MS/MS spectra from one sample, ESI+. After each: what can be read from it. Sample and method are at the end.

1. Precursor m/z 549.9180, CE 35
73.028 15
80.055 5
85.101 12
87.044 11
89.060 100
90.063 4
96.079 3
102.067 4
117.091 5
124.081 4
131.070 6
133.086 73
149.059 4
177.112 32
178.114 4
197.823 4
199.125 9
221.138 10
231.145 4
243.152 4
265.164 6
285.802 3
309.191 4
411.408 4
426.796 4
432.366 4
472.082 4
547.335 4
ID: Fragments with one fitting formula: 131.070 C6H11O3+, 117.091 C6H13O2+, 89.060 C4H9O2+, 87.044 C4H7O2+, 85.101 C6H13+, 73.028 C3H5O2+. Often a marker: 89.060 (polyethylene glycol unit); isomers are possible. The spectrum may be mixed. It comes off at 13.7 min.

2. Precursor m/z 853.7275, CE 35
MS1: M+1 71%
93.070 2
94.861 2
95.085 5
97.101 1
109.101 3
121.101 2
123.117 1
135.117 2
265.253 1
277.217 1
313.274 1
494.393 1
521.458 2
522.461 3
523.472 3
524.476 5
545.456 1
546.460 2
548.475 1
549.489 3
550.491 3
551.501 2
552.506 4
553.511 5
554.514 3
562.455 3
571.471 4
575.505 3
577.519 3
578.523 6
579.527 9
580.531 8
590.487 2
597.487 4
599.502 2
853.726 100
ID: Ion formula C53H98NaO6+; adduct and structure open. Likely class: Glycerolipids. Another ion of the same compound would help confirm this. (p = 0.97). It comes off at 13.7 min.
Peak assignments: 853.726 precursor | 597.487 C37H66NaO4+ | 577.519 C37H69O4+ | 575.505 C37H67O4+ | 549.489 C35H65O4+ | 523.472 C33H63O4+ | 521.458 C33H61O4+ | 313.274 C19H37O3+ | 277.217 C18H29O2+ | 265.253 C18H33O+ | 123.117 C9H15+ | 109.101 C8H13+ | 97.101 C7H13+ | 95.085 C7H11+ | 93.070 C7H9+

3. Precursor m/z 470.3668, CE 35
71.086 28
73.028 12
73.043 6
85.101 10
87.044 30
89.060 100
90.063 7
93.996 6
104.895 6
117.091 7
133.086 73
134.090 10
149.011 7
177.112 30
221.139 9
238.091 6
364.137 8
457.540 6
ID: Ion formula probably C23H52NO8+. (p = 0.65) The spectrum may be mixed. It comes off at 13.8 min.
Peak assignments: 221.139 C10H21O5+ | 177.112 C8H17O4+ | 117.091 C6H13O2+ | 89.060 C4H9O2+ | 87.044 C4H7O2+ | 85.101 C6H13+ | 73.028 C3H5O2+ | 71.086 C5H11+
Chance of each structure for C23H48O8 [M+NH4]+: CCCCCCCCCOCCOCCOCCOCCOCCOCCOCCO (0.30) | other (0.70)

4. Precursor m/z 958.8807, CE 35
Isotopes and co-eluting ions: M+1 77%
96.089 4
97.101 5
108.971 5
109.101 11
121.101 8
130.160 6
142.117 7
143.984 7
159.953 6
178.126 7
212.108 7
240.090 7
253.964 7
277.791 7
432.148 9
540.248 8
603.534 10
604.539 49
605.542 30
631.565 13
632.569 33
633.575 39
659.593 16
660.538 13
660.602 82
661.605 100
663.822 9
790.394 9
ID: Ion formula C61H116NO6+; adduct and structure open. It comes off at 13.8 min.

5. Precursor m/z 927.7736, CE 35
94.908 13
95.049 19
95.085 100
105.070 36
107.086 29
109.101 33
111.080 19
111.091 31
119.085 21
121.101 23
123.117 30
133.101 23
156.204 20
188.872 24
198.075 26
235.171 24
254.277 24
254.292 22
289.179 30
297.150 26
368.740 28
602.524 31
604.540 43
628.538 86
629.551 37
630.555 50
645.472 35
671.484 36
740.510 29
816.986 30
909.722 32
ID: Fragments with one fitting formula: 123.117 C9H15+, 119.085 C9H11+, 111.091 C6H11N2+, 109.101 C8H13+, 107.086 C8H11+, 105.070 C8H9+, 95.085 C7H11+, 95.049 C6H7O+. It comes off at 13.8 min.

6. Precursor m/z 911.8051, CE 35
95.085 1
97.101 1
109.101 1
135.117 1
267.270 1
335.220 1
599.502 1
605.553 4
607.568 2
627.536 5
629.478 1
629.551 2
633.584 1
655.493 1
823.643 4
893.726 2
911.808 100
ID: Ion formula probably C59H107O6+. This scan alone may not settle the call. The spectrum may be mixed. It comes off at 13.8 min.

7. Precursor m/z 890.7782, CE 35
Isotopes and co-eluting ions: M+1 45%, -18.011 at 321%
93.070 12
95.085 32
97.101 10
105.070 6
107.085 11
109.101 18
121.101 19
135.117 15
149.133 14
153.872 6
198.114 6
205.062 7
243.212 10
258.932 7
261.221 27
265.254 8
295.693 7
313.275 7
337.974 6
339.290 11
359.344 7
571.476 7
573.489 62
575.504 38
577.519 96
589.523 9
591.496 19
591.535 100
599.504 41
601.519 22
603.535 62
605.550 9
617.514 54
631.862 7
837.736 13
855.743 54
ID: Likely formula C55H100O7 ([M+NH4]+, ion C55H104NO7+). Likely class: Glycerolipids. This scan alone may not settle the call. (p = 0.88). It comes off at 13.8 min.
Peak assignments: 855.743 C55H99O6+ (loss of H2O + NH3) | 837.736 C55H97O5+ (loss of 2 H2O + NH3) | 617.514 C39H69O5+ | 605.550 C39H73O4+ | 603.535 C39H71O4+ | 601.519 C39H69O4+ | 591.535 C38H71O4+ | 591.496 C37H67O5+ | 577.519 C37H69O4+ | 575.504 C37H67O4+ | 573.489 C37H65O4+ | 339.290 C21H39O3+ | 313.275 C19H37O3+ | 265.254 C18H33O+ | 261.221 C18H29O+ | 149.133 C11H17+ | 109.101 C8H13+ | 107.085 C8H11+ | 105.070 C8H9+ | 97.101 C7H13+ | 95.085 C7H11+ | 93.070 C7H9+

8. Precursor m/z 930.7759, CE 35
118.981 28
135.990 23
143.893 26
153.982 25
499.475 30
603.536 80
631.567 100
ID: Ion formula C57H104NO8+; adduct and structure open. Likely class: Glycerolipids. This scan alone may not settle the call. (p = 0.93). It comes off at 13.8 min.
Peak assignments: 631.567 C41H75O4+ | 603.536 C39H71O4+ | 499.475 C34H61NO+•

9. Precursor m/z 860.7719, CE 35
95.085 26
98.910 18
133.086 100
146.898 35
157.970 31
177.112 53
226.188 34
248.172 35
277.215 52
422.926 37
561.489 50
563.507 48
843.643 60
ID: Ion formula probably C54H102NO6+. It comes off at 13.9 min.

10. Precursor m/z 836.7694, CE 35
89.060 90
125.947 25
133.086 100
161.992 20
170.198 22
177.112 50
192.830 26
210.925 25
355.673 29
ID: Likely formula C52H98O6 ([M+NH4]+, ion C52H102NO6+). Likely class: Glycerolipids. This scan alone may not settle the call. (p = 0.92) The spectrum may be mixed. It comes off at 13.9 min.

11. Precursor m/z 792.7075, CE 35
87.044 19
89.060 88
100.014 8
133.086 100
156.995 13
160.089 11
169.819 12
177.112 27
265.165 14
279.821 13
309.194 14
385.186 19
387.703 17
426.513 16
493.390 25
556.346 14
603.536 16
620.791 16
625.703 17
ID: Ion formula probably C49H94NO6+. (p = 0.56). It comes off at 13.9 min.
Peak assignments: 603.536 C39H71O4+ | 493.390 C30H53O5+ | 309.194 C17H27NO4+• | 265.165 C12H25O6+ | 160.089 C11H12O+• | 87.044 C4H7O2+

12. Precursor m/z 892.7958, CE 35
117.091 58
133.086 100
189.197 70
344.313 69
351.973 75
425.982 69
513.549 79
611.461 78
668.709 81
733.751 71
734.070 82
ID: Ion formula C55H106NO7+; adduct and structure open. This scan alone may not settle the call. It comes off at 14.0 min.

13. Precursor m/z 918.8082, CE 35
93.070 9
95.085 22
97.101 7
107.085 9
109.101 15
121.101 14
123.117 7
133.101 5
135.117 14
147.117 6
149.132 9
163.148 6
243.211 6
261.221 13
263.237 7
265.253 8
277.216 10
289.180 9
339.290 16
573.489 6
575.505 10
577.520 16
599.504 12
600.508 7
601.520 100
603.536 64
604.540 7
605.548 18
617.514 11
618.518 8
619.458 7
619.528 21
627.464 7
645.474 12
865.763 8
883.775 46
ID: Likely formula C57H104O7 ([M+NH4]+, ion C57H108NO7+). Likely class: Glycerolipids. (p = 0.93). It comes off at 14.0 min.
Peak assignments: 883.775 C57H103O6+ (loss of H2O + NH3) | 865.763 C57H101O5+ (loss of 2 H2O + NH3) | 619.528 C39H71O5+ | 617.514 C39H69O5+ | 605.548 C39H73O4+ | 603.536 C39H71O4+ | 601.520 C39H69O4+ | 577.520 C37H69O4+ | 575.505 C37H67O4+ | 573.489 C37H65O4+ | 339.290 C21H39O3+ | 289.180 C18H25O3+ | 277.216 C18H29O2+ | 265.253 C18H33O+ | 263.237 C18H31O+ | 261.221 C18H29O+ | 243.211 C18H27+ | 163.148 C12H19+ | 149.132 C11H17+ | 147.117 C11H15+ | 123.117 C9H15+ | 109.101 C8H13+ | 107.085 C8H11+ | 97.101 C7H13+ | 95.085 C7H11+ | 93.070 C7H9+

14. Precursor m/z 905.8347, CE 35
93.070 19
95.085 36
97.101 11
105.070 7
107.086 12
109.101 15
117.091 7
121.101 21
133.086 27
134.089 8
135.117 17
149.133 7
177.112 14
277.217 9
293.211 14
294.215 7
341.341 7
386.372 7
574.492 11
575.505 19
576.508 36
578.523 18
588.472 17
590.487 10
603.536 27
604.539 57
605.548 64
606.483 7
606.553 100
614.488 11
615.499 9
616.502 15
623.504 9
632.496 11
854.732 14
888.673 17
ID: Ion formula C57H110NO6+; adduct and structure open. The selected precursor is its M+1 isotope peak. The spectrum may be mixed. It comes off at 14.0 min.

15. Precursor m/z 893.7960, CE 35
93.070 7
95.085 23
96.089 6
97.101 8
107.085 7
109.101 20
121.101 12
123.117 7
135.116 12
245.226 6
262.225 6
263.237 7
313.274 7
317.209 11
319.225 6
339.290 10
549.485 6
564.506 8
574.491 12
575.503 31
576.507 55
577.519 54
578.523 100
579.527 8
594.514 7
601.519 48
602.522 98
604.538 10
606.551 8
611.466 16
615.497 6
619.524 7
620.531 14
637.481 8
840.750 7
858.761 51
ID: Ion formula probably C57H106NaO5+. It comes off at 14.0 min.
Peak assignments: 611.466 C37H64NaO5+ | 577.519 C37H69O4+ | 339.290 C21H39O3+ | 317.209 C18H30NaO3+ | 313.274 C19H37O3+ | 263.237 C18H31O+ | 245.226 C18H29+ | 123.117 C9H15+ | 109.101 C8H13+ | 107.085 C8H11+ | 97.101 C7H13+ | 95.085 C7H11+ | 93.070 C7H9+

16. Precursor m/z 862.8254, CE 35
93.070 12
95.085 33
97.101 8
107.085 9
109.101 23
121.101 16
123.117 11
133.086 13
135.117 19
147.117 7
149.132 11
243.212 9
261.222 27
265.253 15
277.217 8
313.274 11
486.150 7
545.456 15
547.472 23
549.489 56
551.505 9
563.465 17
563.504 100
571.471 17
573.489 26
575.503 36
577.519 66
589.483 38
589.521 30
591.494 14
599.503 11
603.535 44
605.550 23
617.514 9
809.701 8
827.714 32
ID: Likely formula C55H104O5 ([M+NH4]+, ion C55H108NO5+). Likely class: Glycerolipids. This scan alone may not settle the call. (p = 0.76). It comes off at 14.0 min.
Peak assignments: 605.550 C39H73O4+ | 577.519 C37H69O4+ | 563.504 C36H67O4+ | 551.505 C35H67O4+ | 549.489 C35H65O4+ | 313.274 C19H37O3+ | 277.217 C18H29O2+ | 265.253 C18H33O+ | 261.222 C18H29O+ | 243.212 C18H27+ | 149.132 C11H17+ | 147.117 C11H15+ | 123.117 C9H15+ | 109.101 C8H13+ | 107.085 C8H11+ | 97.101 C7H13+ | 95.085 C7H11+ | 93.070 C7H9+

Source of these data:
Source: Homo sapiens
Instrument: Obitrap ID-X Tribrid
Study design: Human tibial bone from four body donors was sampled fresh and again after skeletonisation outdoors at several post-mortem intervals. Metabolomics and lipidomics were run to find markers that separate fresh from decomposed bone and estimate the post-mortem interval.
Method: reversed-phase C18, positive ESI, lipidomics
Material: tibial bone
Decomposition stage: Fresh
Time: 2-10 days (fresh, pre-placement)
Clinical group: deceased body donor
Title: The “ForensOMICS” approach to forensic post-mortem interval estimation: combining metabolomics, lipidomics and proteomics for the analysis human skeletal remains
